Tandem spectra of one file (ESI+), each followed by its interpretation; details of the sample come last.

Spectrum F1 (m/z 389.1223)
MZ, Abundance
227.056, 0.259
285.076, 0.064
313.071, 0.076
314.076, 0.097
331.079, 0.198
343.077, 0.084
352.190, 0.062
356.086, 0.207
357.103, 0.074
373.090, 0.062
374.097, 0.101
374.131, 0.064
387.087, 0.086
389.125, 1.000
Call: Fragments: 331.079 C17H15O7+, 313.071 C17H13O6+, 285.076 C16H13O5+, 227.056 C10H11O6+. Ion formula probably C20H21O8+. RT 5.6 min.

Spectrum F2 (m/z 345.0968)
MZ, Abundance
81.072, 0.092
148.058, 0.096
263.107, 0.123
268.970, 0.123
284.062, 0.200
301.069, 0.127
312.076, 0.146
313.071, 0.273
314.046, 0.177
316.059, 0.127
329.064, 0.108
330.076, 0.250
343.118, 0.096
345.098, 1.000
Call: Mass differences fit CH4O to 313.071. Assigned ions: 329.064 C17H13O7+, 313.071 C17H13O6+, 301.069 C16H13O6+. Likely formula C18H16O7 ([M+H]+, ion C18H17O7+). RT 5.1 min.

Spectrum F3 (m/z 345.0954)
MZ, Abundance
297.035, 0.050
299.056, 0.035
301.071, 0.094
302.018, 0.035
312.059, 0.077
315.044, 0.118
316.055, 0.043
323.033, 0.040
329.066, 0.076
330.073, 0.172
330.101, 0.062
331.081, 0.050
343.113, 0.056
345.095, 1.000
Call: Fragments: 331.081 C17H15O7+, 329.066 C17H13O7+, 301.071 C16H13O6+, 297.035 C16H9O6+. The ion is C18H17O7+. RT 5.1 min.

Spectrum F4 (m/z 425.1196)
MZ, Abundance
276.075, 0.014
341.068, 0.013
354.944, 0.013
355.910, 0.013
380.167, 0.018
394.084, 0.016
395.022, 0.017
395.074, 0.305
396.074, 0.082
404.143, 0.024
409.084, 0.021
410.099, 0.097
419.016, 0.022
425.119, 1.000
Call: Likely formula C21H22O8 ([M+Na]+, ion C21H22NaO8+). This scan alone may not settle the call. RT 5.2 min.

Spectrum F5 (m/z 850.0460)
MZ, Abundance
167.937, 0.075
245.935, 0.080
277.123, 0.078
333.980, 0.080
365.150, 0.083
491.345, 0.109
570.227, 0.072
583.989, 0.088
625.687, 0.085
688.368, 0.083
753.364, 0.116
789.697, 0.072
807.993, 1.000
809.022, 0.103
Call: Mass differences fit C3H6 to 807.993. No confident formula. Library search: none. RT 5.4 min.

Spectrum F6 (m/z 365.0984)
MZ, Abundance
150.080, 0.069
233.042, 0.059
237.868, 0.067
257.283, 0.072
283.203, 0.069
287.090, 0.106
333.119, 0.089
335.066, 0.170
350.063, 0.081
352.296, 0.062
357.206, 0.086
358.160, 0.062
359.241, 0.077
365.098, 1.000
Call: The ion is C19H18NaO6+. This scan alone may not settle the call. RT 5.3 min.

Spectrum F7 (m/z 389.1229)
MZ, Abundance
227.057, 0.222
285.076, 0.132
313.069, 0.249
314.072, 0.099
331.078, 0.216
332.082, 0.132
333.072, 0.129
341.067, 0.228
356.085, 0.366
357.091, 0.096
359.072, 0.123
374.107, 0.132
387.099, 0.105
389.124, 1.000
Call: Likely formula C20H20O8 ([M+H]+, ion C20H21O8+). RT 5.6 min.
Ranked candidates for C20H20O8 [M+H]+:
  5-Demethylnobiletin, COc1ccc(-c2cc(=O)c3c(O)c(OC)c(OC)c(OC)c3o2)cc1OC (0.07)
  Artemetin, COc1ccc(-c2oc3cc(OC)c(OC)c(O)c3c(=O)c2OC)cc1OC (0.03)
  5-Hydroxyauranetin, COc1ccc(-c2oc3c(OC)c(OC)c(OC)c(O)c3c(=O)c2OC)cc1 (0.03)
  not listed (0.87)

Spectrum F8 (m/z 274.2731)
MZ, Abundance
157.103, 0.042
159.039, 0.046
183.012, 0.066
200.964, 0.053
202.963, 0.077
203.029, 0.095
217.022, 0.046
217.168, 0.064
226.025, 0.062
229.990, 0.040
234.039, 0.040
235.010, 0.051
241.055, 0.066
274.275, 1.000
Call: Ion formula probably C16H36NO2+. This scan alone may not settle the call. RT 5.4 min.

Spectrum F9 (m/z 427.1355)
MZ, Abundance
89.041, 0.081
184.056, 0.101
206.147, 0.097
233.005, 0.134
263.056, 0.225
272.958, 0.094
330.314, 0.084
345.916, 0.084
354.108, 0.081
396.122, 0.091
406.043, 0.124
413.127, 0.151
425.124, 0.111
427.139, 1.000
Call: Ion formula probably C21H24NaO8+. This scan alone may not settle the call. RT 5.2 min.

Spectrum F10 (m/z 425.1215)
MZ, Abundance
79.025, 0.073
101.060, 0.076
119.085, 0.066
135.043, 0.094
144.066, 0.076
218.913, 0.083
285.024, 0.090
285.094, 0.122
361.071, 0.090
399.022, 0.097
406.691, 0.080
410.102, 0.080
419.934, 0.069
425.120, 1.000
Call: The ion is C21H22NaO8+. This scan alone may not settle the call. RT 5.1 min.

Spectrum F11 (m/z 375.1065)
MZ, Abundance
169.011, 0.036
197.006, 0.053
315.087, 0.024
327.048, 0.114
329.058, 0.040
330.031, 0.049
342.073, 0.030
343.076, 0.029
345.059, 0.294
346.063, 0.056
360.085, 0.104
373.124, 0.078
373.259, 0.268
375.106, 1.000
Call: Likely formula C19H18O8 ([M+H]+, ion C19H19O8+). This scan alone may not settle the call. RT 5.2 min.
Ranked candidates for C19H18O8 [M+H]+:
  Hymenoxin, COc1ccc(-c2cc(=O)c3c(O)c(OC)c(O)c(OC)c3o2)cc1OC (0.10)
  skullcapflavone II, COc1cccc(O)c1-c1cc(=O)c2c(O)c(OC)c(OC)c(OC)c2o1 (0.05)
  not listed (0.85)

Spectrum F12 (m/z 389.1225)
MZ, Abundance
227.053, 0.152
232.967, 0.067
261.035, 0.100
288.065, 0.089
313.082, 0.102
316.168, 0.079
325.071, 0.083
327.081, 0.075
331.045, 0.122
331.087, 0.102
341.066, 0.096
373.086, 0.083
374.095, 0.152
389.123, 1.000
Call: Fragments: 341.066 C18H13O7+, 331.045 C16H11O8+, 325.071 C18H13O6+, 227.053 C10H11O6+. Ion formula probably C20H21O8+. RT 5.7 min.

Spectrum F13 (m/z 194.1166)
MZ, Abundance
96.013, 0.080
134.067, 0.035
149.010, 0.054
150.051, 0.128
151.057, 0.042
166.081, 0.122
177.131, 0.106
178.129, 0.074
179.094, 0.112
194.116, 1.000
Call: Ion formula probably C11H16NO2+. RT 5.6 min.

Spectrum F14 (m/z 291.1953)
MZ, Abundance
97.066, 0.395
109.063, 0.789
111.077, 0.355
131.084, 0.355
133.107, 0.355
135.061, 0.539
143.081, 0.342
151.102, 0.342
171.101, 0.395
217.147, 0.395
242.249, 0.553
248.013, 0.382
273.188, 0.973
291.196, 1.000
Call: Fragments with one fitting formula: 97.066 C6H9O+. No confident formula. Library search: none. RT 5.4 min.

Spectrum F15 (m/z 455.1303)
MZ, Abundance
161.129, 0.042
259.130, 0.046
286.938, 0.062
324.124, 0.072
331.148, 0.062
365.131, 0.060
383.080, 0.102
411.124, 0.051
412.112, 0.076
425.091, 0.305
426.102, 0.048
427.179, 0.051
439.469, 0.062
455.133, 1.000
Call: Ion formula probably C22H24NaO9+. This scan alone may not settle the call. RT 5.5 min.

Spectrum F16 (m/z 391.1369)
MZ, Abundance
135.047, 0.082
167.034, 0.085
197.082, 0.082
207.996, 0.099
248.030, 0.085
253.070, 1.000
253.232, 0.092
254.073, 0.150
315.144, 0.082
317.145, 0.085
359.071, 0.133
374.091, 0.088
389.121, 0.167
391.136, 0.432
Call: Ion formula probably C20H23O8+. This scan alone may not settle the call. RT 5.1 min.

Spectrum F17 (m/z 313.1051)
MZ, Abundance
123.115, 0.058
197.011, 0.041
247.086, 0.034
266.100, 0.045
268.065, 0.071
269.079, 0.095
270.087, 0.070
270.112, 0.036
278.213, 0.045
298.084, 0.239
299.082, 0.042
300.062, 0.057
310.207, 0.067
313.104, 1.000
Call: Likely formula C18H16O5 ([M+H]+, ion C18H17O5+). RT 5.2 min.

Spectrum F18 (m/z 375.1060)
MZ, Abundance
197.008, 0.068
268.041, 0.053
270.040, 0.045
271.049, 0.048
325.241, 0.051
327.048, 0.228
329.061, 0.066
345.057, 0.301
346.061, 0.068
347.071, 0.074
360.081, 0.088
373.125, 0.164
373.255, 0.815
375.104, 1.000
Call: Main product ions: 345.057 C17H13O8+, 327.048 C17H11O7+. Likely formula C19H18O8 ([M+H]+, ion C19H19O8+). RT 5.3 min.

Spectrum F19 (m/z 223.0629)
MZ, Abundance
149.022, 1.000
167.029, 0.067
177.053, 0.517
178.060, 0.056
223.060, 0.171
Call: Probably not a sample metabolite as such: calcium adduct ion, CaC10H15O3+. RT 5.1 min.

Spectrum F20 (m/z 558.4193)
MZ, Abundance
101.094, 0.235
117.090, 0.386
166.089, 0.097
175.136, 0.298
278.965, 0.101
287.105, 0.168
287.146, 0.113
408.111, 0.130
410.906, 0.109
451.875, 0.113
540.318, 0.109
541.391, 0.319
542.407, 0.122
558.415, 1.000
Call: Mass differences fit NH3 to 541.391. The ion is C27H60NO10+. This ion alone may not settle the call. RT 5.4 min.

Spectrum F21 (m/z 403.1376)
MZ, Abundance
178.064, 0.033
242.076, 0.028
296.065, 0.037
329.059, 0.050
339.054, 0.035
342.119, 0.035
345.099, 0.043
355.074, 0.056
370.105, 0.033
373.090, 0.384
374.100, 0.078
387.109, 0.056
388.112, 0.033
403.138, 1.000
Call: Fragment formulas: 387.109 C20H19O8+, 373.090 C19H17O8+. Likely formula C21H22O8 ([M+H]+, ion C21H23O8+). RT 5.1 min.
Ranked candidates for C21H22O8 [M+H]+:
  Hexamethylquercetagetin, COc1ccc(-c2oc3cc(OC)c(OC)c(OC)c3c(=O)c2OC)cc1OC (0.07)
  Nobiletin, COc1ccc(-c2cc(=O)c3c(OC)c(OC)c(OC)c(OC)c3o2)cc1OC (0.04)
  not listed (0.89)

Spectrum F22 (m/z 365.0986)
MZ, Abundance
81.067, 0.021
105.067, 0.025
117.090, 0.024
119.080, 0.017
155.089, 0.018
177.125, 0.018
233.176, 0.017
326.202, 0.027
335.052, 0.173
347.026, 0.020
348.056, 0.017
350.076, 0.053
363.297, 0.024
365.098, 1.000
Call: Likely formula C19H18O6 ([M+Na]+, ion C19H18NaO6+). RT 5.3 min.
Ranked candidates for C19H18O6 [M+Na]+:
  zapotin, COc1cccc(OC)c1-c1cc(=O)c2c(OC)c(OC)ccc2o1 (0.13)
  not listed (0.87)

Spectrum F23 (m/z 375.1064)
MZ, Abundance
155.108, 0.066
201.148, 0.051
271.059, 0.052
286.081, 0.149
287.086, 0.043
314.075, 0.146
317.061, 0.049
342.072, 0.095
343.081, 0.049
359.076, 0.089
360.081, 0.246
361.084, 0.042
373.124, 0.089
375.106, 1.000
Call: Mass differences fit CH4O to 343.081. Fragments: 359.076 C18H15O8+, 343.081 C18H15O7+, 271.059 C15H11O5+. Likely formula C19H18O8 ([M+H]+, ion C19H19O8+). RT 5.6 min.
Ranked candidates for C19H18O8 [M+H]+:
  COc1cc(-c2oc3c(OC)c(OC)c(OC)cc3c(=O)c2O)ccc1O (0.05)
  8-C-Methylquercetagetin 3,6,3'-trimethyl ether, COc1cc(-c2oc3c(C)c(O)c(OC)c(O)c3c(=O)c2OC)ccc1O (0.05)
  not listed (0.90)

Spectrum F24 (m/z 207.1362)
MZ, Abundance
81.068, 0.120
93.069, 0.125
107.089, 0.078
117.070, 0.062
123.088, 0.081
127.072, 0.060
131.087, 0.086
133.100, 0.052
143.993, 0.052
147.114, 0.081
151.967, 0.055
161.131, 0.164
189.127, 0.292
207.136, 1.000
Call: Mass differences fit CH2O2 to 161.131, C2H4O2 to 147.114. Main product ions: 189.127 C13H17O+, 161.131 C12H17+. Ion formula probably C13H19O2+. RT 5.1 min.

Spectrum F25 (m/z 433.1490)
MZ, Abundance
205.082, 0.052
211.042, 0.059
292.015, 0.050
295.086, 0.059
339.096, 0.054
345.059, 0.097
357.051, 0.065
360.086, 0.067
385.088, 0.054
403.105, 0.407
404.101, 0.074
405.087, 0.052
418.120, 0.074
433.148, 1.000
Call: Fragments: 385.088 C20H17O8+, 345.059 C17H13O8+, 211.042 C6H11O8+. Likely formula C22H24O9 ([M+H]+, ion C22H25O9+). RT 5.6 min.

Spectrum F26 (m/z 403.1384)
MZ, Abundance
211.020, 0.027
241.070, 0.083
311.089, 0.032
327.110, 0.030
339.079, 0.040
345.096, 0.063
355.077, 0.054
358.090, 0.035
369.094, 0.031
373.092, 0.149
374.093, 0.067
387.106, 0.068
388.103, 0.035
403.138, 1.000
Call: Main product ions: 387.106 C20H19O8+, 373.092 C19H17O8+, 355.077 C19H15O7+, 345.096 C18H17O7+, 311.089 C18H15O5+, 241.070 C11H13O6+. Likely formula C21H22O8 ([M+H]+, ion C21H23O8+). RT 5.1 min.

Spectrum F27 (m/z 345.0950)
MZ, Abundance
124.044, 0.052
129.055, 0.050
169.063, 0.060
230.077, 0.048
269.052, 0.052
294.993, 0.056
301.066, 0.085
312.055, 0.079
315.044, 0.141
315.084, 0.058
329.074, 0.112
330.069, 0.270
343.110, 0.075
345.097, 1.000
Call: Mass differences fit CH2O to 315.084, C6H8O6 to 169.063. Main product ions: 315.084 C17H15O6+, 169.063 C12H9O+. Likely formula C18H16O7 ([M+H]+, ion C18H17O7+). RT 5.1 min.

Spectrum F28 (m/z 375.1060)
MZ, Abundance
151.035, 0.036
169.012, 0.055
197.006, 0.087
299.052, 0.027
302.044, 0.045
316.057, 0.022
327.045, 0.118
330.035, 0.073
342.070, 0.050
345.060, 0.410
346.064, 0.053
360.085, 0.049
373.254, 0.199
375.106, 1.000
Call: Assigned ions: 345.060 C17H13O8+, 197.006 C8H5O6+. Likely formula C19H18O8 ([M+H]+, ion C19H19O8+). RT 5.3 min.
Ranked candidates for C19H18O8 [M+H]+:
  COc1ccc(O)cc1-c1cc(=O)c2c(O)c(OC)c(OC)c(OC)c2o1 (0.11)
  Gardenin D, COc1ccc(-c2cc(=O)c3c(O)c(OC)c(OC)c(OC)c3o2)cc1O (0.09)
  8-Methoxycirsilineol, COc1cc(-c2cc(=O)c3c(O)c(OC)c(OC)c(OC)c3o2)ccc1O (0.06)
  not listed (0.74)

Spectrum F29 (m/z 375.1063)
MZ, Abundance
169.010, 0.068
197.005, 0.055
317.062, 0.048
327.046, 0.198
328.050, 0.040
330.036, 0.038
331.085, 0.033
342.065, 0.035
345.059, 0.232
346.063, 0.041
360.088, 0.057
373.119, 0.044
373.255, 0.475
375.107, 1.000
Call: The ion is C19H19O8+. This scan alone may not settle the call. RT 5.3 min.

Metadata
Organism: Citrus sinensis
MS platform: maXis 4G
Study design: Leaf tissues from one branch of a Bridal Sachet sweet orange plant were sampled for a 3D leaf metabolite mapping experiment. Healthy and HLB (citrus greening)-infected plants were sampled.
Sample metadata: material: leaf; extract: ethanol (100%)
Project: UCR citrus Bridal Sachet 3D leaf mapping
Keywords: citrus, orange, HLB, greening, leaf
